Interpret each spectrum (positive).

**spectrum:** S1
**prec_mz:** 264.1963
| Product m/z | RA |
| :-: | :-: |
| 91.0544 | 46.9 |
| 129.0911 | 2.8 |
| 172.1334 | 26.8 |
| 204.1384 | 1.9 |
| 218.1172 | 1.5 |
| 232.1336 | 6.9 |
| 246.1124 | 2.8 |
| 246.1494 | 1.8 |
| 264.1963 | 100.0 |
Likely formula C16H26NO2 ([M]+, ion C16H26NO2+). Estimated probability 0.89. Retention 4.9 min.
Assigned peaks: 91.0544 C7H7+; 129.0911 C7H13O2+; 172.1334 C9H18NO2+; 204.1384 C13H18NO+; 264.1963 precursor
Candidates, with the chance of each: COC(=O)CCCCC[N+](C)(C)Cc1ccccc1 as [M]+ (in silico): 21%; methyl 6-[benzyl(ethyl)amino]hexanoate, CCN(CCCCCC(=O)OC)Cc1ccccc1 as [M+H]+: 9%; not listed: 70%

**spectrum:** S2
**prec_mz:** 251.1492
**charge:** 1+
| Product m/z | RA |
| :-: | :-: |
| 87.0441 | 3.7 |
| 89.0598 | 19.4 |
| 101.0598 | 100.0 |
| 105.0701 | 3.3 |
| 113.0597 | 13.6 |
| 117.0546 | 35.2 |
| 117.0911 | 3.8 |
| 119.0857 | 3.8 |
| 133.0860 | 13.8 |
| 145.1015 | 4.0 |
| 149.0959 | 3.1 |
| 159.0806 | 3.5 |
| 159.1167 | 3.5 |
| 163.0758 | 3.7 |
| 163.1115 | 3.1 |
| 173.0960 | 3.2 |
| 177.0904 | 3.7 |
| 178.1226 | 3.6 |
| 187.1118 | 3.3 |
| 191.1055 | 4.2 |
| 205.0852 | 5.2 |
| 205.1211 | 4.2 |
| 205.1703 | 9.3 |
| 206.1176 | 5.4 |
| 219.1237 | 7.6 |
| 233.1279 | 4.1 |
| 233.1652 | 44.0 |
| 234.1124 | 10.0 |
Likely formula C11H22O6 ([M+H]+, ion C11H23O6+). Estimated probability 0.90. Retention 4.1 min.
Assigned peaks: 89.0598 C4H9O2+; 101.0598 C5H9O2+; 113.0597 C6H9O2+; 117.0546 C5H9O3+; 133.0860 C6H13O3+; 219.1237 C10H19O5+

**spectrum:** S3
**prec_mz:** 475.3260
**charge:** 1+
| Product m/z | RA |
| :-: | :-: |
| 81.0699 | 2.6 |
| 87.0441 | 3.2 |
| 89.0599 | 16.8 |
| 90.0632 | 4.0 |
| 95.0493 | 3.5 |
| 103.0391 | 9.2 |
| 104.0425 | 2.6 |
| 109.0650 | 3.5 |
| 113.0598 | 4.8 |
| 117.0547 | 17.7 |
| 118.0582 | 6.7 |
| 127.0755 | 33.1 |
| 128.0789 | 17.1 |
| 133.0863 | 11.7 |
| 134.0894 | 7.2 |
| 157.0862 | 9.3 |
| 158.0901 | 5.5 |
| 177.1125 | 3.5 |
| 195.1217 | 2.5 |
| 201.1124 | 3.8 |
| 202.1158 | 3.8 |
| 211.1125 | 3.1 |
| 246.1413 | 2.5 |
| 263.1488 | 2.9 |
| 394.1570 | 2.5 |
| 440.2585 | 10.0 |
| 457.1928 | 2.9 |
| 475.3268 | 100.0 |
Ion formula probably C24H44N4NaO4+. This ion alone may not settle the call. Estimated probability 0.70. Retention 4.7 min.
Assigned peaks: 81.0699 C6H9+; 87.0441 C4H7O2+; 95.0493 C6H7O+; 103.0391 C4H7O3+; 109.0650 C7H9O+; 113.0598 C6H9O2+; 117.0547 C5H9O3+; 127.0755 C7H11O2+; 128.0789 C3H11N3NaO+; 157.0862 C8H13O3+; 158.0901 C4H13N3NaO2+; 195.1217 C7H16N4NaO+; 201.1124 C10H17O4+; 202.1158 C6H17N3NaO3+; 211.1125 C15H15O+; 263.1488 C11H20N4NaO2+; 475.3268 precursor

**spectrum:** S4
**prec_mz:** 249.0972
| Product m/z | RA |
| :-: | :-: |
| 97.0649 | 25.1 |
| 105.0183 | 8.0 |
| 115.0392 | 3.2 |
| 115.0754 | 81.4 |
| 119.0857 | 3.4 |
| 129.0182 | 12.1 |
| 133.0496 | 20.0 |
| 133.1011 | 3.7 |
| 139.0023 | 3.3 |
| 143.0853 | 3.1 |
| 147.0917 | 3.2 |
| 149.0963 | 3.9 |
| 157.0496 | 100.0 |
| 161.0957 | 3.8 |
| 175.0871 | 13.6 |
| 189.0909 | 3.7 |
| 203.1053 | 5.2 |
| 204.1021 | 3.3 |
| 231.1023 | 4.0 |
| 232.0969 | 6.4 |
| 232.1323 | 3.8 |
Likely formula C10H16O7 ([M+H]+, ion C10H17O7+). A better scan would help confirm this. Estimated probability 0.78. Retention 4.6 min.
Assigned peaks: 97.0649 C6H9O+; 105.0183 C3H5O4+; 115.0754 C6H11O2+; 129.0182 C5H5O4+; 133.0496 C5H9O4+; 157.0496 C7H9O4+

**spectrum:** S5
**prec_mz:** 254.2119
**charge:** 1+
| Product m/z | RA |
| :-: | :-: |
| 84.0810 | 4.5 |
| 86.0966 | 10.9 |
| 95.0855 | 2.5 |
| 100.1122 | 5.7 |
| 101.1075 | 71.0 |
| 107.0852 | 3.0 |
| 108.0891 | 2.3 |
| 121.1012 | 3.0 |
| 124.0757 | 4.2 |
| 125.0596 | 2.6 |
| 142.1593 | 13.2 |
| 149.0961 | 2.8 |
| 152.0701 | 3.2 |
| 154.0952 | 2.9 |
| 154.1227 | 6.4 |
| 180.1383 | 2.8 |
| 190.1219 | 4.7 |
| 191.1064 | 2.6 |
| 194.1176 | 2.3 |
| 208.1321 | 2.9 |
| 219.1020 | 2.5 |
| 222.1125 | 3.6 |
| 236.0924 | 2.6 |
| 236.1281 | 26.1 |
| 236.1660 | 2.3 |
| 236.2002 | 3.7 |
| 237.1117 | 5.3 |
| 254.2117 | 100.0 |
Ion formula probably C15H28NO2+. Retention 4.9 min.

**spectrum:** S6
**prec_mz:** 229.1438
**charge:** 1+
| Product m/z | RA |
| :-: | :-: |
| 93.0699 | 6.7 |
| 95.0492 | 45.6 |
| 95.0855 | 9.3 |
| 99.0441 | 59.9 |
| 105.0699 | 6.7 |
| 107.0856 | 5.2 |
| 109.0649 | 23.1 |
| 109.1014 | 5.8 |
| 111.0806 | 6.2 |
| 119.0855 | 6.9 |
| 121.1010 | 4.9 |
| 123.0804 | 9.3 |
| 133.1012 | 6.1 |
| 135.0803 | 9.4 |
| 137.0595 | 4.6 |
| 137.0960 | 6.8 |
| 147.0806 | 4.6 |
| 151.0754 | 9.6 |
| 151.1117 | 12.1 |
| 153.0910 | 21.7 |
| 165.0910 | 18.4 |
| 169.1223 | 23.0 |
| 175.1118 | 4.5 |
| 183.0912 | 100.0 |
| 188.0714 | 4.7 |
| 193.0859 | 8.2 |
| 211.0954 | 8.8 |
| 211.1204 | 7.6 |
Likely formula C12H20O4 ([M+H]+, ion C12H21O4+). Estimated probability 0.86. Retention 3.7 min.
Assigned peaks: 93.0699 C7H9+; 95.0492 C6H7O+; 95.0855 C7H11+; 99.0441 C5H7O2+; 105.0699 C8H9+; 107.0856 C8H11+; 109.0649 C7H9O+; 109.1014 C8H13+; 111.0806 C7H11O+; 119.0855 C9H11+; 121.1010 C9H13+; 123.0804 C8H11O+; 133.1012 C10H13+; 135.0803 C9H11O+; 137.0960 C9H13O+; 147.0806 C10H11O+; 151.0754 C9H11O2+; 151.1117 C10H15O+; 153.0910 C9H13O2+; 165.0910 C10H13O2+; 169.1223 C10H17O2+; 175.1118 C12H15O+

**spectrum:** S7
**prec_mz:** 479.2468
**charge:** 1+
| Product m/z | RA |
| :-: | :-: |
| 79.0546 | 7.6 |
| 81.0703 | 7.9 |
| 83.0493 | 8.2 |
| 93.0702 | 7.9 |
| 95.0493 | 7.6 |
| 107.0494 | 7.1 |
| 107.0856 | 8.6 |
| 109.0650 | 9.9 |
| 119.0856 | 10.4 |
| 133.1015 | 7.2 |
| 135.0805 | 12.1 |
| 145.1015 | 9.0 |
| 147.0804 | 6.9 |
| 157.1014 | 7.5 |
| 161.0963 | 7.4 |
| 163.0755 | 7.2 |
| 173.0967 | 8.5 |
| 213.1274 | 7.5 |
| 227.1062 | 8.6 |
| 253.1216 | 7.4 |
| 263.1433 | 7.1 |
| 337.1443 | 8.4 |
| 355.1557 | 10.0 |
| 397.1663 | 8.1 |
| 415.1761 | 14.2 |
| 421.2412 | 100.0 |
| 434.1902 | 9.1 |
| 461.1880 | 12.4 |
By mass alone: 157.1014 C12H13+, 145.1015 C11H13+, 135.0805 C9H11O+, 133.1015 C10H13+, 119.0856 C9H11+, 109.0650 C7H9O+, 107.0856 C8H11+, 107.0494 C7H7O+, 95.0493 C6H7O+, 93.0702 C7H9+, 83.0493 C5H7O+, 81.0703 C6H9+, 79.0546 C6H7+. Retention 5.1 min.

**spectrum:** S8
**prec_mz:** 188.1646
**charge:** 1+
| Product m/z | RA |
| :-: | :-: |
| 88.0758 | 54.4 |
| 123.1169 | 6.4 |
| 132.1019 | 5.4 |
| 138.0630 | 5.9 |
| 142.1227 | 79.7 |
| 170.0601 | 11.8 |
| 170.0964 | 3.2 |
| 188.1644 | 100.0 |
Likely formula C10H21NO2 ([M+H]+, ion C10H22NO2+). Estimated probability 0.76. Retention 3.4 min.
Assigned peaks: 88.0758 C4H10NO+; 123.1169 C9H15+; 132.1019 C6H14NO2+; 142.1227 C8H16NO+; 188.1644 precursor

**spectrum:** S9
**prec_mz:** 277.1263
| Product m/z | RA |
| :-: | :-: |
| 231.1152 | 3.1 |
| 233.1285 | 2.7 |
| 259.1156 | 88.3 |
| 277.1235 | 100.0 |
Formula candidates: C16H21O2S+ 0.47; C10H22NaO7+ 0.14. Mass differences fit H2O to 259.1156. Retention 2.2 min.

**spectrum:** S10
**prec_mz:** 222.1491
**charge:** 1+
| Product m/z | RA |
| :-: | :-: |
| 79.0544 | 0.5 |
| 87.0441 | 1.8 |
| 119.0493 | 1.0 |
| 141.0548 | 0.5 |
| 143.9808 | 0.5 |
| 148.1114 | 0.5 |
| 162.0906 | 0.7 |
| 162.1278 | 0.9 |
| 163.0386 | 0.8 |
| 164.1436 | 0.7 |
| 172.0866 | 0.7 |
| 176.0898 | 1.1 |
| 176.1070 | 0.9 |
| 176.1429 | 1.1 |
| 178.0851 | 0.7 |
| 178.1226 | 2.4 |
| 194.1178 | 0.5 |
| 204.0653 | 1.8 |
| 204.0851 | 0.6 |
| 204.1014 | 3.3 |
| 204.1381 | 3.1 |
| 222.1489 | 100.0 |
Ion formula probably C13H20NO2+. Estimated probability 0.55. Retention 1.8 min.
Assigned peaks: 79.0544 C6H7+; 87.0441 C4H7O2+; 119.0493 C8H7O+; 148.1114 C10H14N+; 162.0906 C10H12NO+; 162.1278 C11H16N+; 164.1436 C11H18N+; 176.1070 C11H14NO+; 176.1429 C12H18N+; 178.1226 C11H16NO+; 194.1178 C11H16NO2+; 204.1381 C13H18NO+; 222.1489 precursor

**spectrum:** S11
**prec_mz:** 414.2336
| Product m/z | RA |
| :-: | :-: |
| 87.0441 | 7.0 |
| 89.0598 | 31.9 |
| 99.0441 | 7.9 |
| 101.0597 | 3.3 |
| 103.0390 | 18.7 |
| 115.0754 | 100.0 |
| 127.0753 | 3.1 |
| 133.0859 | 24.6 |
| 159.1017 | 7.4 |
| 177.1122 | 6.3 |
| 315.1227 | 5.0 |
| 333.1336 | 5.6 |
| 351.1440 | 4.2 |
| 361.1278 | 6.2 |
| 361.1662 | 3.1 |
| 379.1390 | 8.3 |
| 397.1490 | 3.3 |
Likely formula C17H32O10 ([M+NH4]+, ion C17H36NO10+). Estimated probability 0.86. Retention 4.6 min.
Assigned peaks: 87.0441 C4H7O2+; 89.0598 C4H9O2+; 99.0441 C5H7O2+; 103.0390 C4H7O3+; 115.0754 C6H11O2+; 133.0859 C6H13O3+; 159.1017 C8H15O3+; 177.1122 C8H17O4+

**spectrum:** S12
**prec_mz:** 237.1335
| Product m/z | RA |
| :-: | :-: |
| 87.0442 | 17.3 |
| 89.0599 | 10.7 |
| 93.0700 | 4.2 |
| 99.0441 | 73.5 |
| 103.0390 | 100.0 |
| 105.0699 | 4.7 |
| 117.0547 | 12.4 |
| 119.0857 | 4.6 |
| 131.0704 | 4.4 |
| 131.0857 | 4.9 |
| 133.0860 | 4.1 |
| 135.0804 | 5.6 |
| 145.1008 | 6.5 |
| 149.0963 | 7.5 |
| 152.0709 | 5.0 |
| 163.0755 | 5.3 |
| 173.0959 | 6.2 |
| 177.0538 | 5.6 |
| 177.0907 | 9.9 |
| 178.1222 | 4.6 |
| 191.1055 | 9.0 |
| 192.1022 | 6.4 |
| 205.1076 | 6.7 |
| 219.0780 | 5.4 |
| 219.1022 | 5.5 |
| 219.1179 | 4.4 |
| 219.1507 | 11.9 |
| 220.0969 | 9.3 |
Likely formula C10H20O6 ([M+H]+, ion C10H21O6+). Estimated probability 0.77. Retention 3.4 min.
Assigned peaks: 87.0442 C4H7O2+; 89.0599 C4H9O2+; 93.0700 C7H9+; 99.0441 C5H7O2+; 103.0390 C4H7O3+; 105.0699 C8H9+; 117.0547 C5H9O3+; 119.0857 C9H11+; 131.0704 C6H11O3+; 133.0860 C6H13O3+; 135.0804 C9H11O+; 205.1076 C9H17O5+

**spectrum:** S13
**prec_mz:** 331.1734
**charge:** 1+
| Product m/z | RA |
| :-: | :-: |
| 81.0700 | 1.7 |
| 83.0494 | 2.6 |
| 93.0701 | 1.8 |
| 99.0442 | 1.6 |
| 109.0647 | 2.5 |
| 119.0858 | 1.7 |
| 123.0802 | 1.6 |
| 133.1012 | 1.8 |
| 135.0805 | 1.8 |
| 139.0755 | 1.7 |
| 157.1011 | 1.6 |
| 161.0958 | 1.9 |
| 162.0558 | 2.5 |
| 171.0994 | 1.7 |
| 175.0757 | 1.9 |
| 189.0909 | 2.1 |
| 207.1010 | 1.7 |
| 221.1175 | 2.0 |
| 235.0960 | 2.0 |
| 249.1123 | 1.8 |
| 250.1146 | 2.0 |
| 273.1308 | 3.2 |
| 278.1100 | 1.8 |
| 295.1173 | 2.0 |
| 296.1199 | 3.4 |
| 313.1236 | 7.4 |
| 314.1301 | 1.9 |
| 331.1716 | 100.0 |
Likely formula C14H28O7 ([M+Na]+, ion C14H28NaO7+). This ion alone may not settle the call. Estimated probability 0.72. Retention 4.1 min.
Assigned peaks: 81.0700 C6H9+; 83.0494 C5H7O+; 93.0701 C7H9+; 99.0442 C5H7O2+; 109.0647 C7H9O+; 119.0858 C9H11+; 123.0802 C8H11O+; 133.1012 C10H13+; 135.0805 C9H11O+; 139.0755 C8H11O2+; 157.1011 C12H13+; 161.0958 C11H13O+; 171.0994 C7H16NaO3+; 175.0757 C11H11O2+; 189.0909 C12H13O2+; 207.1010 C12H15O3+; 221.1175 C13H17O3+; 273.1308 C11H22NaO6+; 331.1716 precursor

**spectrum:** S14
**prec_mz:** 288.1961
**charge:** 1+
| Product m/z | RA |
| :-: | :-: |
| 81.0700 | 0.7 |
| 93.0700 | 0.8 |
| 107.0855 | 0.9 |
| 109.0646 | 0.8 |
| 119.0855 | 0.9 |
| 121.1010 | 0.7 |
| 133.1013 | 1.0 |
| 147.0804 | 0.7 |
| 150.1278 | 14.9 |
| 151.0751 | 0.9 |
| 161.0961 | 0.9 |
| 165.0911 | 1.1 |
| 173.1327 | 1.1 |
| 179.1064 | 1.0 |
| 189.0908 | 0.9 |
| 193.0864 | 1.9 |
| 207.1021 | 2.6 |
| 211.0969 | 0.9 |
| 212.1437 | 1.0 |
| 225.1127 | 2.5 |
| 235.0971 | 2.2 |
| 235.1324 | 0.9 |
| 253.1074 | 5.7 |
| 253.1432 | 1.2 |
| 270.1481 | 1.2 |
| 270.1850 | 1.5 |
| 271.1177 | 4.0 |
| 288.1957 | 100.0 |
Ion formula C18H26NO2+; adduct and structure open. Retention 4.5 min.

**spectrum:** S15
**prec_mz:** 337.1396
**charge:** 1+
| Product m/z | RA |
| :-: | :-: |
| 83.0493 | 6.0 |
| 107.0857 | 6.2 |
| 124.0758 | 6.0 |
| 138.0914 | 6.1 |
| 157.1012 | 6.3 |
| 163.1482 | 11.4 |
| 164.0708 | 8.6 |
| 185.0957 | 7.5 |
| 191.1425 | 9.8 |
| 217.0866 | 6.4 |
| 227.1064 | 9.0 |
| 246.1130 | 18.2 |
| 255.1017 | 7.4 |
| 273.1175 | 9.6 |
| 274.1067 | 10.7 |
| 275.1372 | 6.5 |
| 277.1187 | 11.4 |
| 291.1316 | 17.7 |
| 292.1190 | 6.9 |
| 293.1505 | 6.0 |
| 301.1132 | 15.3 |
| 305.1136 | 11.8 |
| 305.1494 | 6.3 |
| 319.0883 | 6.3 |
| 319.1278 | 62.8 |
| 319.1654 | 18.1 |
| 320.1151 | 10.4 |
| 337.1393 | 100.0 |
Ion formula probably C16H21N2O6+. A better scan would help confirm this. Retention 3.3 min.

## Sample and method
Source given for the study: environmental samples
Instrument: Q Exactive
Preparation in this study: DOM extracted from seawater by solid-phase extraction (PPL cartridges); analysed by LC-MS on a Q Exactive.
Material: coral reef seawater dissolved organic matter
Method: Q Exactive LC-MS
Extract: solid-phase extraction (PPL)
Setting: coral reef
Data set: DOM - Curacao Coral Reef
